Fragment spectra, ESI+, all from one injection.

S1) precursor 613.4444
55.0543 | 0.06 C4H7+ / 65.9040 | 0.02 / 67.0541 | 0.15 C5H7+ / 69.0698 | 0.06 C5H9+ / 79.0540 | 0.09 C6H7+ / 81.0698 | 0.16 C6H9+ / 83.0856 | 0.04 C6H11+ / 93.0697 | 0.09 C7H9+ / 95.0853 | 0.14 C7H11+ / 97.1010 | 0.03 C7H13+ / 107.0854 | 0.08 C8H11+ / 108.0894 | 0.03 / 109.1015 | 0.04 C8H13+ / 112.1337 | 0.03 / 119.0853 | 0.03 C9H11+ / 121.1009 | 0.05 C9H13+ / 123.1167 | 0.03 C9H15+ / 133.1007 | 0.03 C10H13+ / 135.1168 | 0.06 C10H15+ / 212.0741 | 0.03 / 277.2157 | 0.09 C18H29O2+ / 278.2195 | 0.05 / 292.2795 | 0.04 / 324.1801 | 0.03 / 556.5254 | 0.03 / 613.4428 | 1.00 C36H62NaO6+ precursor.
Which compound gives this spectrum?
Ion formula probably C36H62NaO6+. Confidence 0.54. Observed at 521 s.

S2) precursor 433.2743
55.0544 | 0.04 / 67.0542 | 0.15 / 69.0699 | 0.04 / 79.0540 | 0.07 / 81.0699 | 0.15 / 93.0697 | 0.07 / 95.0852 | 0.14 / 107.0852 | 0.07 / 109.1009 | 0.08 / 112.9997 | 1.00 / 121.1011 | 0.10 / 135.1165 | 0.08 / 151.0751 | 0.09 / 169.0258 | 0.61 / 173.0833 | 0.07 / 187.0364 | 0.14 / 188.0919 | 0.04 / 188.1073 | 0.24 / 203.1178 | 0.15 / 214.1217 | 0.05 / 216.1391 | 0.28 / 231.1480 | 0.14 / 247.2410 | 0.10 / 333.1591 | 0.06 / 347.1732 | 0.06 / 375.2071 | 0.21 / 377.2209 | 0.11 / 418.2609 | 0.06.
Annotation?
Small ions: 151.0751 C9H11O2+, 135.1165 C10H15+, 121.1011 C9H13+, 109.1009 C8H13+, 107.0852 C8H11+, 95.0852 C7H11+, 93.0697 C7H9+, 81.0699 C6H9+, 79.0540 C6H7+, 67.0542 C5H7+. No formula scored well. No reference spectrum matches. Observed at 541 s.

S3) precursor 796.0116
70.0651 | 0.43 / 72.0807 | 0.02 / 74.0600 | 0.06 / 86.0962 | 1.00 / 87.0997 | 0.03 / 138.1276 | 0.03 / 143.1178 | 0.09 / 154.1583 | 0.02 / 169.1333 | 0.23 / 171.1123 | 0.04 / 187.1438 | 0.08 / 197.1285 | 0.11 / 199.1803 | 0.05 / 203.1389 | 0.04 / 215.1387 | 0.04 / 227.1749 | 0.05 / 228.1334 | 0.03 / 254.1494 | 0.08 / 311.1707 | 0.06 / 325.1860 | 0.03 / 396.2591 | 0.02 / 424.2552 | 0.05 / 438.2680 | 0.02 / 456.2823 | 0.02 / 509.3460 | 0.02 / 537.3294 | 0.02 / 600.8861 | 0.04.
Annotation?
Small ions: 169.1333 C9H17N2O+, 143.1178 C7H15N2O+, 86.0962 C5H12N+, 74.0600 C3H8NO+, 70.0651 C4H8N+. Commonly read as 86.0962 (leucine or isoleucine immonium), 70.0651 (proline immonium), though other structures fit. No formula scored well. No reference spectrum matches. Observed at 358 s.

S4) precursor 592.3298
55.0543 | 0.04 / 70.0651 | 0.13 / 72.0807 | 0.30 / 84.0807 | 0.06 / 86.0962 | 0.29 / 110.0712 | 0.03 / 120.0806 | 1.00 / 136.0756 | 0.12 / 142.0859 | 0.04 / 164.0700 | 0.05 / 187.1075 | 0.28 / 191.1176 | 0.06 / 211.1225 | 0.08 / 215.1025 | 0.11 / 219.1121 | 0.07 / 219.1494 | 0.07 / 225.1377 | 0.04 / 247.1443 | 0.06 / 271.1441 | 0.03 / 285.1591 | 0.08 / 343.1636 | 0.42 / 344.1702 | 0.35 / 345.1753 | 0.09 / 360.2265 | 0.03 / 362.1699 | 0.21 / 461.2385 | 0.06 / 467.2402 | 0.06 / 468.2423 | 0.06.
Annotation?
Small ions: 136.0756 C8H10NO+, 120.0806 C8H10N+, 86.0962 C5H12N+, 84.0807 C5H10N+, 72.0807 C4H10N+, 70.0651 C4H8N+. Commonly read as 120.0806 (phenylalanine immonium), 86.0962 (leucine or isoleucine immonium), though other structures fit. No formula scored well. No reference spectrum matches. Observed at 284 s.

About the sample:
Sample origin: Mus musculus
Acquired on: Q Exactive
Study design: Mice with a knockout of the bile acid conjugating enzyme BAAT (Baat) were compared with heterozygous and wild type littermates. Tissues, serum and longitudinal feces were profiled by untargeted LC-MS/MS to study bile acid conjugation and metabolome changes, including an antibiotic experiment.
Genotype: heterozygous Baat knockout
Material: feces
Extract: 70% methanol
Data set: BAAT knockout mouse metabolome
MassIVE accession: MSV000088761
